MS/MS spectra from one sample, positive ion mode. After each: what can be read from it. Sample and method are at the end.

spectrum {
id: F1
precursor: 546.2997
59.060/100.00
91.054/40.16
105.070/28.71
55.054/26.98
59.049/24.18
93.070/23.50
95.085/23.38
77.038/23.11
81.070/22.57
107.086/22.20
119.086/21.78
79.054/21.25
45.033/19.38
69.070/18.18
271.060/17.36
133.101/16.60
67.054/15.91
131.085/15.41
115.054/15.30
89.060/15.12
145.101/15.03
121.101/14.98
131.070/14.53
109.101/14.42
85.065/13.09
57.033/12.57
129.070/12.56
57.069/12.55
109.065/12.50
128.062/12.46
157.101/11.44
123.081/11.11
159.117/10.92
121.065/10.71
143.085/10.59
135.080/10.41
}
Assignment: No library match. No formula scored well. Fragments with one fitting formula: 159.117 C12H15+, 145.101 C11H13+, 135.080 C9H11O+, 131.070 C6H11O3+, 129.070 C10H9+, 123.081 C8H11O+, 121.101 C9H13+, 119.086 C9H11+, 115.054 C9H7+, 109.101 C8H13+, 109.065 C7H9O+, 107.086 C8H11+, 105.070 C8H9+, 95.085 C7H11+, 93.070 C7H9+, 91.054 C7H7+, 89.060 C4H9O2+, 85.065 C5H9O+, 81.070 C6H9+, 79.054 C6H7+, 77.038 C6H5+, 69.070 C5H9+, 67.054 C5H7+, 59.060 C2H7N2+, 59.049 C3H7O+, 57.033 C3H5O+, 55.054 C4H7+, 45.033 C2H5O+. Eluted at 695 s.

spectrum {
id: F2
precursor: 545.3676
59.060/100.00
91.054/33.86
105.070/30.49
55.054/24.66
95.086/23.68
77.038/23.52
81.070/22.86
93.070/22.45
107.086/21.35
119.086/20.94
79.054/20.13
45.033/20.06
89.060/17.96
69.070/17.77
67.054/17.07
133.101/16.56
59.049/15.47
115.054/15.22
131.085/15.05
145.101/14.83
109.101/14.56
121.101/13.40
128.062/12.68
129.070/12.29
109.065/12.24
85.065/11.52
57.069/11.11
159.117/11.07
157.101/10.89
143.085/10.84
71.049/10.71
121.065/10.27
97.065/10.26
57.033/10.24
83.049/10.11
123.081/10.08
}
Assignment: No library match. No formula scored well. Fragments with one fitting formula: 159.117 C12H15+, 157.101 C12H13+, 145.101 C11H13+, 143.085 C11H11+, 131.085 C10H11+, 129.070 C10H9+, 123.081 C8H11O+, 121.101 C9H13+, 119.086 C9H11+, 115.054 C9H7+, 109.101 C8H13+, 109.065 C7H9O+, 107.086 C8H11+, 105.070 C8H9+, 97.065 C6H9O+, 95.086 C7H11+, 93.070 C7H9+, 91.054 C7H7+, 89.060 C4H9O2+, 85.065 C5H9O+, 83.049 C5H7O+, 81.070 C6H9+, 79.054 C6H7+, 77.038 C6H5+, 71.049 C4H7O+, 69.070 C5H9+, 67.054 C5H7+, 59.060 C2H7N2+, 59.049 C3H7O+, 57.033 C3H5O+, 55.054 C4H7+. Eluted at 693 s.

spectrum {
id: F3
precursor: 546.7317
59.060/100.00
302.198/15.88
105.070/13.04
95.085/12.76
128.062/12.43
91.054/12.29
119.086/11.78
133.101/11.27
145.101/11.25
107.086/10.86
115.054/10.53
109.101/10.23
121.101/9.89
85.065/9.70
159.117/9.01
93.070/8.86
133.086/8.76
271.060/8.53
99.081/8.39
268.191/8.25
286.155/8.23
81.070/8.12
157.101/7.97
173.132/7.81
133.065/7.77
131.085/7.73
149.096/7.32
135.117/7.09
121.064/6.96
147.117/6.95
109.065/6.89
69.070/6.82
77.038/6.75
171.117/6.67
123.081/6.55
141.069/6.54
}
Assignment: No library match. No formula scored well. Fragments with one fitting formula: 173.132 C13H17+, 171.117 C13H15+, 159.117 C12H15+, 157.101 C12H13+, 149.096 C10H13O+, 147.117 C11H15+, 145.101 C11H13+, 135.117 C10H15+, 123.081 C8H11O+, 121.101 C9H13+, 119.086 C9H11+, 115.054 C9H7+, 109.101 C8H13+, 109.065 C7H9O+, 107.086 C8H11+, 105.070 C8H9+, 99.081 C6H11O+, 95.085 C7H11+, 93.070 C7H9+, 91.054 C7H7+, 85.065 C5H9O+, 81.070 C6H9+, 77.038 C6H5+, 69.070 C5H9+, 59.060 C2H7N2+. Eluted at 692 s.

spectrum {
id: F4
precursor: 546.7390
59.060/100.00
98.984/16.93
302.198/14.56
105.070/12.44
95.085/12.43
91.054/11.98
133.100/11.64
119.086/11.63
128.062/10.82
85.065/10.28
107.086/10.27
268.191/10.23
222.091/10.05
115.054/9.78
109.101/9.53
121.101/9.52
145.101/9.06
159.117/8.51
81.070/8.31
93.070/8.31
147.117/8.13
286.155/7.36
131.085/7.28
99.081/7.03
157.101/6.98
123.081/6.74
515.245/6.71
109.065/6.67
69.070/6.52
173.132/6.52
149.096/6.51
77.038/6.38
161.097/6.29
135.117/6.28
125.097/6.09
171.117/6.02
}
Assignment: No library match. No formula scored well. Fragments with one fitting formula: 173.132 C13H17+, 171.117 C13H15+, 159.117 C12H15+, 157.101 C12H13+, 149.096 C10H13O+, 147.117 C11H15+, 145.101 C11H13+, 135.117 C10H15+, 131.085 C10H11+, 125.097 C8H13O+, 123.081 C8H11O+, 121.101 C9H13+, 119.086 C9H11+, 115.054 C9H7+, 109.101 C8H13+, 109.065 C7H9O+, 107.086 C8H11+, 105.070 C8H9+, 99.081 C6H11O+, 95.085 C7H11+, 93.070 C7H9+, 91.054 C7H7+, 85.065 C5H9O+, 81.070 C6H9+, 77.038 C6H5+, 69.070 C5H9+, 59.060 C2H7N2+. Eluted at 691 s.

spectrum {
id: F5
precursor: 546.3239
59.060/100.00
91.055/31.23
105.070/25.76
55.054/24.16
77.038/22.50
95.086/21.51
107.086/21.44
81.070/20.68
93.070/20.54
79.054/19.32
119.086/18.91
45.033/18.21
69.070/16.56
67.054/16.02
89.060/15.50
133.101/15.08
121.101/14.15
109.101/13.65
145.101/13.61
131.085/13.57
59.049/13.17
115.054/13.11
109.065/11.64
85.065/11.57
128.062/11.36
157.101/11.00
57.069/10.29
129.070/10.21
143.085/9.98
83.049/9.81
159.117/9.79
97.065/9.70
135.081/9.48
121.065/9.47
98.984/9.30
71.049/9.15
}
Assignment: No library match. Tentative formulas, best first: C23H44N7O8+ (96% of fragment height). Fragments with one fitting formula: 159.117 C12H15+, 157.101 C12H13+, 145.101 C11H13+, 143.085 C11H11+, 135.081 C9H11O+, 131.085 C10H11+, 129.070 C10H9+, 121.101 C9H13+, 119.086 C9H11+, 115.054 C9H7+, 109.101 C8H13+, 109.065 C7H9O+, 107.086 C8H11+, 105.070 C8H9+, 97.065 C6H9O+, 95.086 C7H11+, 93.070 C7H9+, 91.055 C7H7+, 89.060 C4H9O2+, 85.065 C5H9O+, 83.049 C5H7O+, 81.070 C6H9+, 79.054 C6H7+, 77.038 C6H5+, 71.049 C4H7O+, 69.070 C5H9+, 67.054 C5H7+, 59.060 C2H7N2+, 59.049 C3H7O+, 57.069 C4H9+, 55.054 C4H7+, 45.033 C2H5O+. Eluted at 692 s.

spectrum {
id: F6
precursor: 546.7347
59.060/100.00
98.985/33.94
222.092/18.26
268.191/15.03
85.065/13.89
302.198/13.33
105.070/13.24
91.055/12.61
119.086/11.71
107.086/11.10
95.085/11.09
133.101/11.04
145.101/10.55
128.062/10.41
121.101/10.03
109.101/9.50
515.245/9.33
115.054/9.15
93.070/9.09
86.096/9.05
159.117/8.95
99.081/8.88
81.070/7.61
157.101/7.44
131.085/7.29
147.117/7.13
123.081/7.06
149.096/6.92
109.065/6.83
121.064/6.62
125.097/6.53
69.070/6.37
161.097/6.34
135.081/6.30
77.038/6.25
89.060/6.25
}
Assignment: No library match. No formula scored well. Fragments with one fitting formula: 159.117 C12H15+, 157.101 C12H13+, 149.096 C10H13O+, 147.117 C11H15+, 145.101 C11H13+, 135.081 C9H11O+, 131.085 C10H11+, 125.097 C8H13O+, 123.081 C8H11O+, 121.101 C9H13+, 119.086 C9H11+, 115.054 C9H7+, 109.101 C8H13+, 109.065 C7H9O+, 107.086 C8H11+, 105.070 C8H9+, 99.081 C6H11O+, 95.085 C7H11+, 93.070 C7H9+, 91.055 C7H7+, 89.060 C4H9O2+, 86.096 C5H12N+, 85.065 C5H9O+, 81.070 C6H9+, 77.038 C6H5+, 69.070 C5H9+, 59.060 C2H7N2+. Eluted at 689 s.

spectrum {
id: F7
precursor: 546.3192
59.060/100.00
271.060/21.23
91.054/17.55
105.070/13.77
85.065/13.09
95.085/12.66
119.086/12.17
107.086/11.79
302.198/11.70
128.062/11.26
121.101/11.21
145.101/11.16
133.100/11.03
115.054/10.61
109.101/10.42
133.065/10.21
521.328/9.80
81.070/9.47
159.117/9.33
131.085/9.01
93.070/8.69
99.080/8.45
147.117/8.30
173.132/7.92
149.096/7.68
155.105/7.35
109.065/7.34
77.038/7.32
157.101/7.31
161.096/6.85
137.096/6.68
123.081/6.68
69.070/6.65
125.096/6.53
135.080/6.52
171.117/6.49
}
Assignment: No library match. No formula scored well. Fragments with one fitting formula: 173.132 C13H17+, 171.117 C13H15+, 159.117 C12H15+, 157.101 C12H13+, 149.096 C10H13O+, 147.117 C11H15+, 145.101 C11H13+, 137.096 C9H13O+, 135.080 C9H11O+, 125.096 C8H13O+, 123.081 C8H11O+, 121.101 C9H13+, 119.086 C9H11+, 115.054 C9H7+, 109.101 C8H13+, 109.065 C7H9O+, 107.086 C8H11+, 105.070 C8H9+, 99.080 C6H11O+, 95.085 C7H11+, 93.070 C7H9+, 91.054 C7H7+, 85.065 C5H9O+, 81.070 C6H9+, 77.038 C6H5+, 69.070 C5H9+, 59.060 C2H7N2+. Eluted at 695 s.

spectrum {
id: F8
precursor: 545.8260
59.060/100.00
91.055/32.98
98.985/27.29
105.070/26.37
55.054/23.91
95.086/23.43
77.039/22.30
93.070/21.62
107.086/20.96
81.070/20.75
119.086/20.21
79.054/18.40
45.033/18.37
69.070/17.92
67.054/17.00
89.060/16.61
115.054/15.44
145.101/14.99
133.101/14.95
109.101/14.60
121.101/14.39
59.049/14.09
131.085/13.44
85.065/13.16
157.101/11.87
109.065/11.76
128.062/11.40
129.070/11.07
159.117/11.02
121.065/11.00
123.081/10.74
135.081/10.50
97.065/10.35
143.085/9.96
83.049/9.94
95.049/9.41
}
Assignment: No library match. No formula scored well. Fragments with one fitting formula: 159.117 C12H15+, 157.101 C12H13+, 145.101 C11H13+, 135.081 C9H11O+, 131.085 C10H11+, 129.070 C10H9+, 123.081 C8H11O+, 121.101 C9H13+, 119.086 C9H11+, 115.054 C9H7+, 109.101 C8H13+, 109.065 C7H9O+, 107.086 C8H11+, 105.070 C8H9+, 97.065 C6H9O+, 95.086 C7H11+, 95.049 C6H7O+, 93.070 C7H9+, 91.055 C7H7+, 89.060 C4H9O2+, 85.065 C5H9O+, 83.049 C5H7O+, 81.070 C6H9+, 79.054 C6H7+, 77.039 C6H5+, 69.070 C5H9+, 67.054 C5H7+, 59.060 C2H7N2+, 59.049 C3H7O+, 55.054 C4H7+, 45.033 C2H5O+. Eluted at 690 s.

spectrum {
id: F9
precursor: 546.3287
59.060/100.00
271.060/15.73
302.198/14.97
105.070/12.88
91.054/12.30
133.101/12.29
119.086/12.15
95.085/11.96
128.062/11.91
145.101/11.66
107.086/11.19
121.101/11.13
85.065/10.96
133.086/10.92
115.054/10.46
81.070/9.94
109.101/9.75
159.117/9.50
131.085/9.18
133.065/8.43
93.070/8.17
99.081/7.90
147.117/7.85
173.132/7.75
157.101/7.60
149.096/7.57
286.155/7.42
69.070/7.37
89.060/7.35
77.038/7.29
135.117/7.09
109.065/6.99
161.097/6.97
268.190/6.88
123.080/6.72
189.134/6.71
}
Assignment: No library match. No formula scored well. Fragments with one fitting formula: 173.132 C13H17+, 159.117 C12H15+, 157.101 C12H13+, 149.096 C10H13O+, 147.117 C11H15+, 145.101 C11H13+, 135.117 C10H15+, 131.085 C10H11+, 123.080 C8H11O+, 121.101 C9H13+, 119.086 C9H11+, 115.054 C9H7+, 109.101 C8H13+, 109.065 C7H9O+, 107.086 C8H11+, 105.070 C8H9+, 99.081 C6H11O+, 95.085 C7H11+, 93.070 C7H9+, 91.054 C7H7+, 89.060 C4H9O2+, 85.065 C5H9O+, 81.070 C6H9+, 77.038 C6H5+, 69.070 C5H9+, 59.060 C2H7N2+. Eluted at 693 s.

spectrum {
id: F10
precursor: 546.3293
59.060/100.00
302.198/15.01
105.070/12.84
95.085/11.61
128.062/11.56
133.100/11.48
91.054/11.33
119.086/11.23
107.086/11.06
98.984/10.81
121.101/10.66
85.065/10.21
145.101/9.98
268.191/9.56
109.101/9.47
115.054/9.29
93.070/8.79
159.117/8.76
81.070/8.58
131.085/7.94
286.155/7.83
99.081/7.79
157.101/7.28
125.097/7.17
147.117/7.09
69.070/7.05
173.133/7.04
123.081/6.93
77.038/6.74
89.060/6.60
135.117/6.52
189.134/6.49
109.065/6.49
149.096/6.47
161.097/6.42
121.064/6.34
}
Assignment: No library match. No formula scored well. Fragments with one fitting formula: 173.133 C13H17+, 159.117 C12H15+, 157.101 C12H13+, 149.096 C10H13O+, 147.117 C11H15+, 145.101 C11H13+, 135.117 C10H15+, 131.085 C10H11+, 125.097 C8H13O+, 123.081 C8H11O+, 121.101 C9H13+, 119.086 C9H11+, 115.054 C9H7+, 109.101 C8H13+, 109.065 C7H9O+, 107.086 C8H11+, 105.070 C8H9+, 99.081 C6H11O+, 95.085 C7H11+, 93.070 C7H9+, 91.054 C7H7+, 89.060 C4H9O2+, 85.065 C5H9O+, 81.070 C6H9+, 77.038 C6H5+, 69.070 C5H9+, 59.060 C2H7N2+. Eluted at 692 s.

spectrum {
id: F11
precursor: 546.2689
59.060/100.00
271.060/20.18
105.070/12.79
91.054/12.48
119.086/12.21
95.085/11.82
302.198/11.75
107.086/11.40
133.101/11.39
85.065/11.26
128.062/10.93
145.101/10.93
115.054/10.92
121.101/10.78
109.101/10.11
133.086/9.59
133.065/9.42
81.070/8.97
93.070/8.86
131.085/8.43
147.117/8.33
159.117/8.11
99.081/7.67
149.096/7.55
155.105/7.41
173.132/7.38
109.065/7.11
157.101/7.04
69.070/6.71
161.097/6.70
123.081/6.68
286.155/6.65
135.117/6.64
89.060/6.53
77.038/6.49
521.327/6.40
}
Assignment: Ion formula probably C29H40NO9+. The call may need more than this one scan. (p = 0.65). Eluted at 694 s.
Annotated peaks: 69.070 = C5H9+; 77.038 = C6H5+; 81.070 = C6H9+; 85.065 = C5H9O+; 89.060 = C4H9O2+; 91.054 = C7H7+; 93.070 = C7H9+; 95.085 = C7H11+; 99.081 = C6H11O+; 105.070 = C8H9+; 107.086 = C8H11+; 109.065 = C7H9O+; 109.101 = C8H13+; 115.054 = C9H7+; 119.086 = C9H11+; 121.101 = C9H13+; 123.081 = C8H11O+; 128.062 = C10H8+•; 131.085 = C10H11+; 133.065 = C9H9O+; 135.117 = C10H15+; 145.101 = C11H13+; 147.117 = C11H15+; 149.096 = C10H13O+; 157.101 = C12H13+; 159.117 = C12H15+; 161.097 = C11H13O+; 173.132 = C13H17+; 271.060 = C15H11O5+

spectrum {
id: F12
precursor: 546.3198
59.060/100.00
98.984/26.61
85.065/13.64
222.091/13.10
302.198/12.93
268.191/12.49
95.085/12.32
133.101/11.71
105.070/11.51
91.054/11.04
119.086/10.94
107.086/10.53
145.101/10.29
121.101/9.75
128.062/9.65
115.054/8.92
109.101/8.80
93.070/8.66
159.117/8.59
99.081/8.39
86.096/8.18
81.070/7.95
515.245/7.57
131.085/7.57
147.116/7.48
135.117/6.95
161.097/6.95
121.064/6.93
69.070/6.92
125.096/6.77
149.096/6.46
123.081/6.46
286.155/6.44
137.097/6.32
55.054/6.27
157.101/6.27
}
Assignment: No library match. No formula scored well. Fragments with one fitting formula: 159.117 C12H15+, 157.101 C12H13+, 149.096 C10H13O+, 145.101 C11H13+, 135.117 C10H15+, 131.085 C10H11+, 125.096 C8H13O+, 123.081 C8H11O+, 121.101 C9H13+, 119.086 C9H11+, 115.054 C9H7+, 109.101 C8H13+, 107.086 C8H11+, 105.070 C8H9+, 99.081 C6H11O+, 95.085 C7H11+, 93.070 C7H9+, 91.054 C7H7+, 86.096 C5H12N+, 85.065 C5H9O+, 81.070 C6H9+, 69.070 C5H9+, 59.060 C2H7N2+, 55.054 C4H7+. Eluted at 690 s.

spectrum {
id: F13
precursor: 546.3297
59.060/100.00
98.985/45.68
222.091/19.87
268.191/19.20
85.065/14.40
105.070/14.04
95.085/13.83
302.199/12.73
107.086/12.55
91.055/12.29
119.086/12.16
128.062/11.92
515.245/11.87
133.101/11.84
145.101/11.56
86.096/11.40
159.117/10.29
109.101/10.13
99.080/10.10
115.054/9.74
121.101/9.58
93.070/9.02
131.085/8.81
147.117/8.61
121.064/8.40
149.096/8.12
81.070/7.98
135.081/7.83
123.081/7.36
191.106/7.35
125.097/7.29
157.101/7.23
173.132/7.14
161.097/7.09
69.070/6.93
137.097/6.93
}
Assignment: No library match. No formula scored well. Fragments with one fitting formula: 173.132 C13H17+, 159.117 C12H15+, 157.101 C12H13+, 149.096 C10H13O+, 147.117 C11H15+, 145.101 C11H13+, 135.081 C9H11O+, 131.085 C10H11+, 125.097 C8H13O+, 123.081 C8H11O+, 121.101 C9H13+, 119.086 C9H11+, 115.054 C9H7+, 109.101 C8H13+, 107.086 C8H11+, 105.070 C8H9+, 99.080 C6H11O+, 95.085 C7H11+, 93.070 C7H9+, 91.055 C7H7+, 86.096 C5H12N+, 85.065 C5H9O+, 81.070 C6H9+, 69.070 C5H9+, 59.060 C2H7N2+. Eluted at 689 s.

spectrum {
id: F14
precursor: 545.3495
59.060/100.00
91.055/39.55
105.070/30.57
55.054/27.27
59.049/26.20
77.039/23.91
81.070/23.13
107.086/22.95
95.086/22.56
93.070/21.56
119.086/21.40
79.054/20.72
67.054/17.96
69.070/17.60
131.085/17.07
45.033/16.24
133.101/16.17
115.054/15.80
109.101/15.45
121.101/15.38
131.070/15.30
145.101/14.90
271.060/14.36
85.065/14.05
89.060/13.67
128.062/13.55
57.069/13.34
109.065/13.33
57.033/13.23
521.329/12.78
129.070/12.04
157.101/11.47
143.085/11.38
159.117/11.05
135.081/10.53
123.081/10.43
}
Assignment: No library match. No formula scored well. Fragments with one fitting formula: 159.117 C12H15+, 157.101 C12H13+, 145.101 C11H13+, 135.081 C9H11O+, 131.070 C6H11O3+, 129.070 C10H9+, 123.081 C8H11O+, 121.101 C9H13+, 119.086 C9H11+, 115.054 C9H7+, 109.101 C8H13+, 109.065 C7H9O+, 107.086 C8H11+, 105.070 C8H9+, 95.086 C7H11+, 93.070 C7H9+, 91.055 C7H7+, 89.060 C4H9O2+, 85.065 C5H9O+, 81.070 C6H9+, 79.054 C6H7+, 77.039 C6H5+, 69.070 C5H9+, 67.054 C5H7+, 59.060 C2H7N2+, 59.049 C3H7O+, 57.069 C4H9+, 57.033 C3H5O+, 55.054 C4H7+, 45.033 C2H5O+. Eluted at 696 s.

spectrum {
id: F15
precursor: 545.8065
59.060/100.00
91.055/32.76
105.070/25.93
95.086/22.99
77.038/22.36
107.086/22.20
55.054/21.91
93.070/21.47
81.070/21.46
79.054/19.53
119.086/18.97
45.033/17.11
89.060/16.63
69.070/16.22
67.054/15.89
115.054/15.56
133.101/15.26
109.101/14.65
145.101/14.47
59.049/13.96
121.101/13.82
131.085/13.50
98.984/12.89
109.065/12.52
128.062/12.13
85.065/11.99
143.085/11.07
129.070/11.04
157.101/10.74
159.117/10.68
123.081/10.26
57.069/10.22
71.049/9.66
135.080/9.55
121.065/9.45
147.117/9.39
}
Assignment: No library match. No formula scored well. Fragments with one fitting formula: 159.117 C12H15+, 147.117 C11H15+, 145.101 C11H13+, 143.085 C11H11+, 135.080 C9H11O+, 131.085 C10H11+, 129.070 C10H9+, 123.081 C8H11O+, 121.101 C9H13+, 119.086 C9H11+, 115.054 C9H7+, 109.101 C8H13+, 109.065 C7H9O+, 107.086 C8H11+, 105.070 C8H9+, 95.086 C7H11+, 93.070 C7H9+, 91.055 C7H7+, 89.060 C4H9O2+, 85.065 C5H9O+, 81.070 C6H9+, 79.054 C6H7+, 77.038 C6H5+, 71.049 C4H7O+, 69.070 C5H9+, 67.054 C5H7+, 59.060 C2H7N2+, 59.049 C3H7O+, 57.069 C4H9+, 55.054 C4H7+, 45.033 C2H5O+. Eluted at 691 s.

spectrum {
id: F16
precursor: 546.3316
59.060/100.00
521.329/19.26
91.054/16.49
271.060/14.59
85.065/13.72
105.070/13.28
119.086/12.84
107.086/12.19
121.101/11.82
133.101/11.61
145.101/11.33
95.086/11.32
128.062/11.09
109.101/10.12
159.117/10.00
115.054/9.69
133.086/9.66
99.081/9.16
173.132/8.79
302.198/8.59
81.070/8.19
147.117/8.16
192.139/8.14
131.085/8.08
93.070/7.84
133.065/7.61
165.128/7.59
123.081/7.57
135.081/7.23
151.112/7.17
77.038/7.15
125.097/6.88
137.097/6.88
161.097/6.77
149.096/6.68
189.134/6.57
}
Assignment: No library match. No formula scored well. Fragments with one fitting formula: 165.128 C11H17O+, 159.117 C12H15+, 151.112 C10H15O+, 149.096 C10H13O+, 147.117 C11H15+, 145.101 C11H13+, 137.097 C9H13O+, 135.081 C9H11O+, 125.097 C8H13O+, 123.081 C8H11O+, 121.101 C9H13+, 119.086 C9H11+, 115.054 C9H7+, 109.101 C8H13+, 107.086 C8H11+, 105.070 C8H9+, 99.081 C6H11O+, 95.086 C7H11+, 93.070 C7H9+, 91.054 C7H7+, 85.065 C5H9O+, 81.070 C6H9+, 77.038 C6H5+, 59.060 C2H7N2+. Eluted at 696 s.

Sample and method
Organism listed for the study: Water
Preparation in this study: Passive sampler HLB disks freeze-dried, spiked with isotope-labelled standards, extracted with acetone, exchanged to methanol; reversed-phase LC-HRMS, pre-defined or in-house method.
Method: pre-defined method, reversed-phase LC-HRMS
Material: river water passive sampler extract
Keywords: Network
Repository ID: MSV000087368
